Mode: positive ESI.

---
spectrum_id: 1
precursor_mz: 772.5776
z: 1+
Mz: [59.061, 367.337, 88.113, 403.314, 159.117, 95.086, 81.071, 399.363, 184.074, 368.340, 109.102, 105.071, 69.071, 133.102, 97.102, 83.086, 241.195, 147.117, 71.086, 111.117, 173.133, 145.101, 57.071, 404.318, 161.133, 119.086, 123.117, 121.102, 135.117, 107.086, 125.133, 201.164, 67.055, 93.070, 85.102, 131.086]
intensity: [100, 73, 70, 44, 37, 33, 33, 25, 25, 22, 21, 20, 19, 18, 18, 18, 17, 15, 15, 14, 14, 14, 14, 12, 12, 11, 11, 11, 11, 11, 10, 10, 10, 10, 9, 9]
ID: By mass alone: 135.117 C10H15+, 133.102 C10H13+, 131.086 C10H11+, 125.133 C9H17+, 123.117 C9H15+, 121.102 C9H13+, 119.086 C9H11+, 111.117 C8H15+, 109.102 C8H13+, 107.086 C8H11+, 105.071 C8H9+, 97.102 C7H13+, 95.086 C7H11+, 93.070 C7H9+, 88.113 C5H14N+, 85.102 C6H13+, 83.086 C6H11+, 81.071 C6H9+, 71.086 C5H11+, 69.071 C5H9+, 67.055 C5H7+, 59.061 C2H7N2+, 57.071 C4H9+. Elutes at 16.1 min.

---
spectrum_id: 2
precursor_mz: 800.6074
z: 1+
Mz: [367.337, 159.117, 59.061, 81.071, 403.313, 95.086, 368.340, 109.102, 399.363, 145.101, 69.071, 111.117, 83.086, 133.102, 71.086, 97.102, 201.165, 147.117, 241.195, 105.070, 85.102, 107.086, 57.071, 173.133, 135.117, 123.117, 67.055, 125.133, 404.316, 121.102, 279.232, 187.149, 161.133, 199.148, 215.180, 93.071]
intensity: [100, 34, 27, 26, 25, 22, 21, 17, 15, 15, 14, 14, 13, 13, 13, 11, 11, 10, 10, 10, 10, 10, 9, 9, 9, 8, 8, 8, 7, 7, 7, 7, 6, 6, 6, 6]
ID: By mass alone: 135.117 C10H15+, 125.133 C9H17+, 121.102 C9H13+, 111.117 C8H15+, 109.102 C8H13+, 107.086 C8H11+, 105.070 C8H9+, 97.102 C7H13+, 95.086 C7H11+, 93.071 C7H9+, 85.102 C6H13+, 83.086 C6H11+, 81.071 C6H9+, 71.086 C5H11+, 69.071 C5H9+, 67.055 C5H7+, 59.061 C2H7N2+, 57.071 C4H9+. Elutes at 16.1 min.

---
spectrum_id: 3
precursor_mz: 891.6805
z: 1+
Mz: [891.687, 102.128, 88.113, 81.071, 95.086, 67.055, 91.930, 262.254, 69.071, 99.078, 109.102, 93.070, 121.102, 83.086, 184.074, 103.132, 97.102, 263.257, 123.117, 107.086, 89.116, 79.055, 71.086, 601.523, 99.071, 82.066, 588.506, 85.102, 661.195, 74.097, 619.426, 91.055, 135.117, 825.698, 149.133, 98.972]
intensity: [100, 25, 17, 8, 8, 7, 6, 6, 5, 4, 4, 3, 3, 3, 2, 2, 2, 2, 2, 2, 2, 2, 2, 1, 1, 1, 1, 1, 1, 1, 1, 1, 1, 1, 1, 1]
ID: Ion formula C55H96KO6+; adduct and structure open. This ion alone may not settle the call. Elutes at 16.0 min.

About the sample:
Organism: Homo sapiens
Mass spectrometer: Q-Exactive
Preparation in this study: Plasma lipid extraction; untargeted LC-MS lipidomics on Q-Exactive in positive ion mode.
Method: positive mode LC-MS, Q-Exactive
Clinical group: normal control
Material: plasma
Title: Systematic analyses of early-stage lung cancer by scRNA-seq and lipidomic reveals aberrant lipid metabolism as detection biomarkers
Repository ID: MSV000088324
